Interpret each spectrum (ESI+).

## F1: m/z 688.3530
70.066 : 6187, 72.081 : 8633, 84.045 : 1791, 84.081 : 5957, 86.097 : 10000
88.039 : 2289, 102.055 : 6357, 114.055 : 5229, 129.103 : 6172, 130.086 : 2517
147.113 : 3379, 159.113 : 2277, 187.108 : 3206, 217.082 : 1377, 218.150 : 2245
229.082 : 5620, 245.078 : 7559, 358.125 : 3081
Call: Best ion formula, uncertain: C29H50N7O12+. (p = 0.62). tR 130 s.
Peak assignments: 70.066: C4H8N+; 72.081: C4H10N+; 84.045: C4H6NO+; 84.081: C5H10N+; 86.097: C5H12N+; 88.039: C3H6NO2+; 102.055: C4H8NO2+; 114.055: C5H8NO2+; 130.086: C6H12NO2+; 147.113: C6H15N2O2+; 159.113: C7H15N2O2+; 187.108: C8H15N2O3+; 217.082: C8H13N2O5+; 218.150: C9H20N3O3+; 229.082: C9H13N2O5+

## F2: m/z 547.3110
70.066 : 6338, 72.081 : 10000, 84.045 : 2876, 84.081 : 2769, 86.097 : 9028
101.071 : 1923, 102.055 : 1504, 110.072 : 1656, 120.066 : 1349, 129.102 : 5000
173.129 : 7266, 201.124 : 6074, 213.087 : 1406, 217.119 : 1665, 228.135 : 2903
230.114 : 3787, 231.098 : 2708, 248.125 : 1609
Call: Best ion formula, uncertain: C23H43N6O9+. (p = 0.69). tR 132 s.
Peak assignments: 70.066: C4H8N+; 72.081: C4H10N+; 84.045: C4H6NO+; 84.081: C5H10N+; 86.097: C5H12N+; 101.071: C4H9N2O+; 102.055: C4H8NO2+; 110.072: C5H8N3+; 120.066: C4H10NO3+; 173.129: C8H17N2O2+; 201.124: C9H17N2O3+; 213.087: C9H13N2O4+; 217.119: C9H17N2O4+; 228.135: C10H18N3O3+; 230.114: C9H16N3O4+; 231.098: C9H15N2O5+; 248.125: C9H18N3O5+

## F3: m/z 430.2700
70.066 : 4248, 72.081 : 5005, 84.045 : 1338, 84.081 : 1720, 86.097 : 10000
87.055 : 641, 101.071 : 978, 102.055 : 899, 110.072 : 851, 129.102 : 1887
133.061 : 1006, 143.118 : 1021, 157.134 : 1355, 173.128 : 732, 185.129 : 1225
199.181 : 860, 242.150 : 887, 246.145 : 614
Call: Formula candidates: C24H36N3O4+, score 0.65. The first would be C24H35N3O4 as [M+H]+. Under C24H36N3O4+: fragment formulas: 246.145 C10H20N3O4+, 242.150 C11H20N3O3+, 199.181 C11H23N2O+, 185.129 C9H17N2O2+, 173.128 C8H17N2O2+, 157.134 C8H17N2O+, 143.118 C7H15N2O+, 133.061 C4H9N2O3+, 110.072 C5H8N3+, 102.055 C4H8NO2+, 101.071 C4H9N2O+, 87.055 C3H7N2O+, 86.097 C5H12N+, 84.081 C5H10N+, 84.045 C4H6NO+, 72.081 C4H10N+, 70.066 C4H8N+. tR 120 s.

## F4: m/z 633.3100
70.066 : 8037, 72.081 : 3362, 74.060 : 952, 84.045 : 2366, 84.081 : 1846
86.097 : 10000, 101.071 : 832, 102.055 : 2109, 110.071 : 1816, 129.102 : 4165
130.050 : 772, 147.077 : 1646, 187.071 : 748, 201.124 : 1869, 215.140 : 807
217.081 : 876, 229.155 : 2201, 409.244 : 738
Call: Low-mass fragments fit 147.077 C5H11N2O3+, 130.050 C5H8NO3+, 110.071 C5H8N3+, 102.055 C4H8NO2+, 101.071 C4H9N2O+, 86.097 C5H12N+, 84.081 C5H10N+, 84.045 C4H6NO+, 74.060 C3H8NO+, 72.081 C4H10N+, 70.066 C4H8N+. Possible markers: 110.071 (histidine immonium), 86.097 (leucine or isoleucine immonium), 84.081 (lysine or pipecolate immonium). tR 127 s.

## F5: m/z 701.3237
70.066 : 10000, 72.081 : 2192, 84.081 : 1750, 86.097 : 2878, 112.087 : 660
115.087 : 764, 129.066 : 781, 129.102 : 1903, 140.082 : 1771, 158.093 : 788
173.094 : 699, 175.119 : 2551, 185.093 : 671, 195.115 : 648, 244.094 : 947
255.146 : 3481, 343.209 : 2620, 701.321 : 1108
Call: Best ion formula, uncertain: C27H45N10O12+. (p = 0.59). tR 119 s.
Structure candidates for C27H44N10O12 [M+H]+, most likely first: CC(N)C(=O)NCC(=O)NC(CC(=O)O)C(=O)NC(CC(=O)O)C(=O)NC(C)C(=O)N1CCCC1C(=O)NC(CCCN=C(N)N)C(=O)O (0.21); not listed (0.79)
Peak assignments: 70.066: C4H8N+; 72.081: C4H10N+; 84.081: C5H10N+; 86.097: C5H12N+; 112.087: C5H10N3+; 115.087: C5H11N2O+; 129.066: C5H9N2O2+; 140.082: C6H10N3O+; 158.093: C6H12N3O2+; 175.119: C6H15N4O2+; 185.093: C8H13N2O3+; 255.146: C11H19N4O3+; 701.321: precursor

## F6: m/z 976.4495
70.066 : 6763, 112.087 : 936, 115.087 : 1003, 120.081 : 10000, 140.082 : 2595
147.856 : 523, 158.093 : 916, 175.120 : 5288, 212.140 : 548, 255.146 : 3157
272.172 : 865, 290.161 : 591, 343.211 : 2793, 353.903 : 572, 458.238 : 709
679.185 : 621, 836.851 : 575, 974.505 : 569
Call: Tentatively CC(N)C(=O)NCC(=O)NC(Cc1ccccc1)C(=O)NC(C)C(=O)NCC(=O)NC(CC(=O)O)C(=O)NC(CC(=O)O)C(=O)NC(C)C(=O)N1CCCC1C(=O)NC(CCCN=C(N)N)C(=O)O or a related isomer (C41H61N13O15, [M+H]+). (p = 0.51). tR 129 s.
Structure candidates for C41H61N13O15 [M+H]+, most likely first: CC(N)C(=O)NCC(=O)NC(Cc1ccccc1)C(=O)NC(C)C(=O)NCC(=O)NC(CC(=O)O)C(=O)NC(CC(=O)O)C(=O)NC(C)C(=O)N1CCCC1C(=O)NC(CCCN=C(N)N)C(=O)O (0.29); not listed (0.71)
Peak assignments: 70.066: C4H8N+; 112.087: C5H10N3+; 115.087: C5H11N2O+; 120.081: C8H10N+; 140.082: C6H10N3O+; 158.093: C6H12N3O2+; 175.120: C6H15N4O2+; 212.140: C10H18N3O2+; 255.146: C11H19N4O3+; 272.172: C11H22N5O3+

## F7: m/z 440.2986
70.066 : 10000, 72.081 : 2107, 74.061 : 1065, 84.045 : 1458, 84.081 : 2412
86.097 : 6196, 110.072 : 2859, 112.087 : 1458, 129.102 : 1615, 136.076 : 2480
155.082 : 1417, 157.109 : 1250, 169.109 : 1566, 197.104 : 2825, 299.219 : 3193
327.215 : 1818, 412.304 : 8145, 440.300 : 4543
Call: Best ion formula, uncertain: C20H38N7O4+. This ion alone may not settle the call. (p = 0.68). tR 129 s.
Peak assignments: 70.066: C4H8N+; 72.081: C4H10N+; 74.061: C3H8NO+; 84.045: C4H6NO+; 84.081: C5H10N+; 86.097: C5H12N+; 110.072: C5H8N3+; 112.087: C5H10N3+; 136.076: C8H10NO+; 155.082: C7H11N2O2+; 157.109: C6H13N4O+; 169.109: C7H13N4O+; 197.104: C8H13N4O2+; 299.219: C13H27N6O2+; 327.215: C14H27N6O3+; 412.304: C19H38N7O3+ loss of CO; 440.300: precursor

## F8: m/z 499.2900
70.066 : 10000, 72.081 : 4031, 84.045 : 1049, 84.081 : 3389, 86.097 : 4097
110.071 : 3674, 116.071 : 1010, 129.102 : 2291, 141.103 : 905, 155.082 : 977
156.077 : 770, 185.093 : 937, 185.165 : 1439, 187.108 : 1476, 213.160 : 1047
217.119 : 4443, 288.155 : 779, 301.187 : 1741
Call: Best ion formula, uncertain: C22H39N6O7+. This ion alone may not settle the call. (p = 0.55). tR 119 s.
Peak assignments: 70.066: C4H8N+; 72.081: C4H10N+; 84.045: C4H6NO+; 84.081: C5H10N+; 86.097: C5H12N+; 110.071: C5H8N3+; 116.071: C5H10NO2+; 141.103: C7H13N2O+; 155.082: C7H11N2O2+; 156.077: C6H10N3O2+; 185.093: C8H13N2O3+; 185.165: C10H21N2O+; 187.108: C8H15N2O3+; 213.160: C11H21N2O2+; 288.155: C12H22N3O5+; 301.187: C13H25N4O4+

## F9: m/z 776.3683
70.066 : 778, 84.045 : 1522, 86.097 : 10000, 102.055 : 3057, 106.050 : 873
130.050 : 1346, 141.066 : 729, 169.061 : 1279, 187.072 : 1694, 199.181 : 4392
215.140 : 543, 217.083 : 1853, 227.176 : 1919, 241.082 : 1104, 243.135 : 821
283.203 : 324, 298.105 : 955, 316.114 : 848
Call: Low-mass fragments fit 169.061 C7H9N2O3+, 141.066 C6H9N2O2+, 130.050 C5H8NO3+, 106.050 C3H8NO3+, 102.055 C4H8NO2+, 86.097 C5H12N+, 84.045 C4H6NO+, 70.066 C4H8N+. Possible markers: 86.097 (leucine or isoleucine immonium), 84.045 (glutamate or glutamine fragment). tR 126 s.

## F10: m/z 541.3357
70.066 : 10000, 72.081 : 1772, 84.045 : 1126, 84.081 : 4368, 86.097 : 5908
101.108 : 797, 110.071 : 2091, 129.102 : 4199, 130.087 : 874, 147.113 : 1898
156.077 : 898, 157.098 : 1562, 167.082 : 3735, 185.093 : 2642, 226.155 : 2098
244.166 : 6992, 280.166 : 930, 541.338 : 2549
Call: C25H45N6O7+; most likely C25H44N6O7 as [M+H]+. No structure assigned. (p = 0.82). tR 123 s.
Peak assignments: 70.066: C4H8N+; 72.081: C4H10N+; 84.045: C4H6NO+; 84.081: C5H10N+; 86.097: C5H12N+; 101.108: C5H13N2+; 110.071: C5H8N3+; 130.087: C6H12NO2+; 147.113: C6H15N2O2+; 156.077: C6H10N3O2+; 157.098: C7H13N2O2+; 167.082: C8H11N2O2+; 185.093: C8H13N2O3+; 226.155: C11H20N3O2+; 244.166: C11H22N3O3+; 280.166: C14H22N3O3+; 541.338: precursor

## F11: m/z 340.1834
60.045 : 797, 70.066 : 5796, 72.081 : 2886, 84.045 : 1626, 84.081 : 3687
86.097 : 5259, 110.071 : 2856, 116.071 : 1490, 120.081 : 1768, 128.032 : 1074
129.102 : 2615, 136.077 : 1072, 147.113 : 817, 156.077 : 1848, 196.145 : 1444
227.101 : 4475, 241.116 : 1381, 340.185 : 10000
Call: C14H27N3NaO5+; most likely C14H27N3O5 as [M+Na]+. No structure assigned. (p = 0.74). tR 121 s.
Peak assignments: 60.045: C2H6NO+; 70.066: C4H8N+; 72.081: C4H10N+; 84.045: C4H6NO+; 84.081: C5H10N+; 86.097: C5H12N+; 110.071: C5H8N3+; 116.071: C5H10NO2+; 120.081: C8H10N+; 128.032: C3H7NNaO3+; 136.077: C8H10NO+; 147.113: C6H15N2O2+; 156.077: C6H10N3O2+; 196.145: C10H18N3O+; 227.101: C8H16N2NaO4+; 241.116: C9H18N2NaO4+ loss of C5H9NO; 340.185: precursor

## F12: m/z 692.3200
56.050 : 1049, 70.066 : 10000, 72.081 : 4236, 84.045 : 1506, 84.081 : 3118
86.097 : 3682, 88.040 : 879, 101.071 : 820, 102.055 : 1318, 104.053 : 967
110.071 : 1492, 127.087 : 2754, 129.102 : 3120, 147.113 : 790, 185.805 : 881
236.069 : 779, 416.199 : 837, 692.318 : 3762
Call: Best ion formula, uncertain: C28H47N9NaO8S+. This ion alone may not settle the call. (p = 0.52). tR 127 s.
Peak assignments: 56.050: C3H6N+; 70.066: C4H8N+; 72.081: C4H10N+; 84.045: C4H6NO+; 84.081: C5H10N+; 86.097: C5H12N+; 88.040: C3H6NO2+; 101.071: C4H9N2O+; 102.055: C4H8NO2+; 104.053: C4H10NS+; 110.071: C5H8N3+; 127.087: C6H11N2O+; 147.113: C6H15N2O2+; 692.318: precursor

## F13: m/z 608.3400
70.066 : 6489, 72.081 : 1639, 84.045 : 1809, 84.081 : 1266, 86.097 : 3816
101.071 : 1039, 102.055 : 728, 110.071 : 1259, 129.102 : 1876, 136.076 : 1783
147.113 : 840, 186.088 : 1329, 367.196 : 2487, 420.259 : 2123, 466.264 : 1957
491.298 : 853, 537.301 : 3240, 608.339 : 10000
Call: Best ion formula, uncertain: C26H47N7NaO8+. (p = 0.71). tR 133 s.
Peak assignments: 70.066: C4H8N+; 72.081: C4H10N+; 84.045: C4H6NO+; 84.081: C5H10N+; 86.097: C5H12N+; 101.071: C4H9N2O+; 102.055: C4H8NO2+; 110.071: C5H8N3+; 136.076: C8H10NO+; 147.113: C6H15N2O2+; 186.088: C7H12N3O3+; 367.196: C15H28N4NaO5+; 491.298: C24H39N6O5+; 537.301: C23H42N6NaO7+ loss of C3H5NO; 608.339: precursor

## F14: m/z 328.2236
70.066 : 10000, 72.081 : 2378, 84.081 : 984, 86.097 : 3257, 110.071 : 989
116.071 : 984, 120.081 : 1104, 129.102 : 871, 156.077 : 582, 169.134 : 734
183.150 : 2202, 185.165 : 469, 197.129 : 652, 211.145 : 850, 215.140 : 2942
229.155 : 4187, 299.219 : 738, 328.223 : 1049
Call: Tentatively CCC(C)C(NC(=O)C1CCCN1C(=O)C(N)C(C)C)C(=O)O or a related isomer (C16H29N3O4, [M+H]+). (p = 0.52). tR 129 s.
Structure candidates for C16H29N3O4 [M+H]+, most likely first: Ile-Pro-Val, CCC(C)C(N)C(=O)N1CCCC1C(=O)NC(C(=O)O)C(C)C (0.28); Leu-Pro-Val, CC(C)CC(N)C(=O)N1CCCC1C(=O)NC(C(=O)O)C(C)C (0.10); CCC(C)C(NC(=O)C1CCCN1C(=O)C(N)C(C)C)C(=O)O (0.03); not listed (0.59)
Peak assignments: 70.066: C4H8N+; 72.081: C4H10N+; 84.081: C5H10N+; 86.097: C5H12N+; 110.071: C5H8N3+; 116.071: C5H10NO2+; 120.081: C8H10N+; 156.077: C6H10N3O2+; 169.134: C9H17N2O+; 183.150: C10H19N2O+; 185.165: C10H21N2O+; 197.129: C10H17N2O2+; 211.145: C11H19N2O2+; 215.140: C10H19N2O3+; 229.155: C11H21N2O3+ loss of C5H9NO; 328.223: precursor

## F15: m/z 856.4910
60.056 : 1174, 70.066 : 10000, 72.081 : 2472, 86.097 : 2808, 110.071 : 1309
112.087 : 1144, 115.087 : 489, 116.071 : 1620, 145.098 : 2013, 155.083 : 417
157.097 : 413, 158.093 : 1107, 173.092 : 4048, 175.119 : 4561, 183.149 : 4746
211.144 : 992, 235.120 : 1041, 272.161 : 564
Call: Best ion formula, uncertain: C37H66N11O12+. (p = 0.74). tR 131 s.
Peak assignments: 70.066: C4H8N+; 72.081: C4H10N+; 86.097: C5H12N+; 110.071: C5H8N3+; 112.087: C5H10N3+; 115.087: C5H11N2O+; 116.071: C5H10NO2+; 145.098: C6H13N2O2+; 155.083: C7H11N2O2+; 157.097: C7H13N2O2+; 158.093: C6H12N3O2+; 173.092: C7H13N2O3+; 175.119: C6H15N4O2+; 183.149: C10H19N2O+; 211.144: C11H19N2O2+; 235.120: C11H15N4O2+

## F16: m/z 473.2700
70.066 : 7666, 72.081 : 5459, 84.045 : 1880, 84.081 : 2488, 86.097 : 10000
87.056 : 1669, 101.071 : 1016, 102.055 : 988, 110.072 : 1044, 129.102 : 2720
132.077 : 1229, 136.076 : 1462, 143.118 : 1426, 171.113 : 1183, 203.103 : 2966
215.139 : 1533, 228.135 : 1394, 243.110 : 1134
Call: Best ion formula, uncertain: C20H37N6O7+. A better scan would help confirm this. (p = 0.64). tR 121 s.
Peak assignments: 70.066: C4H8N+; 72.081: C4H10N+; 84.045: C4H6NO+; 84.081: C5H10N+; 86.097: C5H12N+; 87.056: C3H7N2O+; 101.071: C4H9N2O+; 102.055: C4H8NO2+; 110.072: C5H8N3+; 132.077: C4H10N3O2+; 136.076: C8H10NO+; 143.118: C7H15N2O+; 171.113: C8H15N2O2+; 203.103: C8H15N2O4+; 215.139: C10H19N2O3+; 228.135: C10H18N3O3+; 243.110: C9H15N4O4+

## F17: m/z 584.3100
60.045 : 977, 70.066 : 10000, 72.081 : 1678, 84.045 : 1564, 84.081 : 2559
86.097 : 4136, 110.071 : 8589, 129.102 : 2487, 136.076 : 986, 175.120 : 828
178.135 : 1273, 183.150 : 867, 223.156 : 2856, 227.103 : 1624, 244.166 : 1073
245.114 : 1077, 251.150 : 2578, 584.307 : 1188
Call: Low-mass fragments fit 136.076 C8H10NO+, 110.071 C5H8N3+, 86.097 C5H12N+, 84.081 C5H10N+, 84.045 C4H6NO+, 72.081 C4H10N+, 70.066 C4H8N+, 60.045 C2H6NO+. Possible markers: 110.071 (histidine immonium), 86.097 (leucine or isoleucine immonium), 84.081 (lysine or pipecolate immonium). tR 131 s.

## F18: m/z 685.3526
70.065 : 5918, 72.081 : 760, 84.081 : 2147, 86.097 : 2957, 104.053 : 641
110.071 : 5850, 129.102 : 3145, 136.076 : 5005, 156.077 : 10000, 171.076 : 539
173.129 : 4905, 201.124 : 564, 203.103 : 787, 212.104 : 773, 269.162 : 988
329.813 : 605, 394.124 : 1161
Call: C29H49N8O11+; most likely C29H48N8O11 as [M+H]+. No structure assigned. (p = 0.75). tR 120 s.
Peak assignments: 70.065: C4H8N+; 72.081: C4H10N+; 84.081: C5H10N+; 86.097: C5H12N+; 110.071: C5H8N3+; 136.076: C8H10NO+; 156.077: C6H10N3O2+; 171.076: C7H11N2O3+; 173.129: C8H17N2O2+; 201.124: C9H17N2O3+; 203.103: C8H15N2O4+; 394.124: C17H20N3O8+

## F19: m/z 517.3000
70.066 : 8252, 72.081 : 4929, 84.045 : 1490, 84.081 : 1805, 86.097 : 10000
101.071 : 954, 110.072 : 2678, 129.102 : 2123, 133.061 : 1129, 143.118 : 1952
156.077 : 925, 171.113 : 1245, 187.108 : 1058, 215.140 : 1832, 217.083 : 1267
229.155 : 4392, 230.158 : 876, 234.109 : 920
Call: Best ion formula, uncertain: C22H41N6O8+. (p = 0.73). tR 123 s.
Peak assignments: 70.066: C4H8N+; 72.081: C4H10N+; 84.045: C4H6NO+; 84.081: C5H10N+; 86.097: C5H12N+; 101.071: C4H9N2O+; 110.072: C5H8N3+; 133.061: C4H9N2O3+; 143.118: C7H15N2O+; 156.077: C6H10N3O2+; 171.113: C8H15N2O2+; 187.108: C8H15N2O3+; 215.140: C10H19N2O3+; 229.155: C11H21N2O3+; 234.109: C8H16N3O5+

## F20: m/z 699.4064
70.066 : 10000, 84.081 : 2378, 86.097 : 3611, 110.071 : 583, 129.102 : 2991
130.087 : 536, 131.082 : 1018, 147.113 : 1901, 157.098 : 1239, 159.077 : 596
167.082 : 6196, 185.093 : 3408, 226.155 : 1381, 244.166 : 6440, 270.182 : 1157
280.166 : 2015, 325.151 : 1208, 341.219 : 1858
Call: Best ion formula, uncertain: C31H55N8O10+. (p = 0.72). tR 122 s.
Peak assignments: 70.066: C4H8N+; 84.081: C5H10N+; 86.097: C5H12N+; 110.071: C5H8N3+; 130.087: C6H12NO2+; 131.082: C5H11N2O2+; 147.113: C6H15N2O2+; 157.098: C7H13N2O2+; 159.077: C6H11N2O3+; 167.082: C8H11N2O2+; 185.093: C8H13N2O3+; 226.155: C11H20N3O2+; 244.166: C11H22N3O3+; 270.182: C13H24N3O3+; 280.166: C14H22N3O3+

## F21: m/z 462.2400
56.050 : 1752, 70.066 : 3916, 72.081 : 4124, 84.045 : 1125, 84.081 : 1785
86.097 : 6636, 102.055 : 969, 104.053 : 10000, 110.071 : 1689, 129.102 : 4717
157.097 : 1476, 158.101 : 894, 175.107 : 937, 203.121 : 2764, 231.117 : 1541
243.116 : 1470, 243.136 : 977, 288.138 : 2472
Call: Best ion formula, uncertain: C19H36N5O6S+. (p = 0.53). tR 129 s.
Peak assignments: 56.050: C3H6N+; 70.066: C4H8N+; 72.081: C4H10N+; 84.045: C4H6NO+; 84.081: C5H10N+; 86.097: C5H12N+; 102.055: C4H8NO2+; 104.053: C4H10NS+; 110.071: C5H8N3+; 157.097: C7H13N2O2+; 158.101: C8H16NS+; 175.107: C7H15N2O3+; 203.121: C9H19N2OS+; 288.138: C12H22N3O3S+

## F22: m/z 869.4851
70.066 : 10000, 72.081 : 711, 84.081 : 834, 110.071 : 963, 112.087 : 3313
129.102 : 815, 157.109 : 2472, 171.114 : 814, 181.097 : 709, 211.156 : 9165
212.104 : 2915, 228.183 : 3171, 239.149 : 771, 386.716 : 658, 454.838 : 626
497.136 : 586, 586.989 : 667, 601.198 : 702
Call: Low-mass fragments fit 171.114 C8H15N2O2+, 112.087 C5H10N3+, 110.071 C5H8N3+, 84.081 C5H10N+, 72.081 C4H10N+, 70.066 C4H8N+. Possible markers: 70.066 (proline immonium). tR 133 s.

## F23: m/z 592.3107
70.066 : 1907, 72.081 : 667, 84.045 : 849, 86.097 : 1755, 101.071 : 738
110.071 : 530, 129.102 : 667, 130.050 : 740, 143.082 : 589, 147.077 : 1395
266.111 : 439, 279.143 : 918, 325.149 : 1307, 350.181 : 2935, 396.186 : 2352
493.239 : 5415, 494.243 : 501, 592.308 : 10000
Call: Low-mass fragments fit 147.077 C5H11N2O3+, 143.082 C6H11N2O2+, 130.050 C5H8NO3+, 110.071 C5H8N3+, 101.071 C4H9N2O+, 86.097 C5H12N+, 84.045 C4H6NO+, 72.081 C4H10N+, 70.066 C4H8N+. Possible markers: 86.097 (leucine or isoleucine immonium), 84.045 (glutamate or glutamine fragment), 70.066 (proline immonium). tR 126 s.

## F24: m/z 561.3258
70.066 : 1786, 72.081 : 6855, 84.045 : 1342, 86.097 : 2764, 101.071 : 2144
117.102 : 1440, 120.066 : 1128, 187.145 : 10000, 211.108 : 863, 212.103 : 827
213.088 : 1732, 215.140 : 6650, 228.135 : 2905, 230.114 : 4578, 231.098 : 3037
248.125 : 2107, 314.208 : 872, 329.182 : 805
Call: C24H45N6O9+; most likely C24H44N6O9 as [M+H]+. No structure assigned. (p = 0.72). tR 128 s.
Peak assignments: 70.066: C4H8N+; 72.081: C4H10N+; 84.045: C4H6NO+; 86.097: C5H12N+; 101.071: C4H9N2O+; 117.102: C5H13N2O+; 120.066: C4H10NO3+; 187.145: C9H19N2O2+; 211.108: C10H15N2O3+; 212.103: C9H14N3O3+; 213.088: C9H13N2O4+; 215.140: C10H19N2O3+; 228.135: C10H18N3O3+; 230.114: C9H16N3O4+; 231.098: C9H15N2O5+; 248.125: C9H18N3O5+; 314.208: C15H28N3O4+

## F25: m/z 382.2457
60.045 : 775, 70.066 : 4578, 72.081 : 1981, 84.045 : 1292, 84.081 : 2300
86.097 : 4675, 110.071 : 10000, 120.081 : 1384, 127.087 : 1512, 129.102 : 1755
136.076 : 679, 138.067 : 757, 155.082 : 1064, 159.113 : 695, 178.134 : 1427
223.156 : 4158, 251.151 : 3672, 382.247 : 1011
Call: Tentatively CCC(C)C(NC(=O)C(Cc1cnc[nH]1)NC(=O)C(N)CC(C)C)C(=O)O or a related isomer (C18H31N5O4, [M+H]+). (p = 0.52). tR 128 s.
Peak assignments: 60.045: C2H6NO+; 70.066: C4H8N+; 72.081: C4H10N+; 84.045: C4H6NO+; 84.081: C5H10N+; 86.097: C5H12N+; 110.071: C5H8N3+; 120.081: C8H10N+; 127.087: C6H11N2O+; 136.076: C8H10NO+; 138.067: C6H8N3O+; 155.082: C7H11N2O2+; 159.113: C7H15N2O2+; 178.134: C10H16N3+; 223.156: C11H19N4O+; 251.151: C12H19N4O2+; 382.247: precursor

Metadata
Sample origin: Mus musculus
MS platform: Q Exactive
Preparation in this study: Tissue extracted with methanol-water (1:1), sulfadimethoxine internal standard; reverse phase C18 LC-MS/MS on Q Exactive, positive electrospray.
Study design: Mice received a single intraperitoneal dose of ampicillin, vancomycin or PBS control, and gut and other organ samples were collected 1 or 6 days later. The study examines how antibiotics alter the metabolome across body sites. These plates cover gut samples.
Sample: material: jejunum; extract: methanol-water (1:1); method: reverse phase C18, positive ESI, Q Exactive
Title: ABX 3D Mouse Plates 1-16
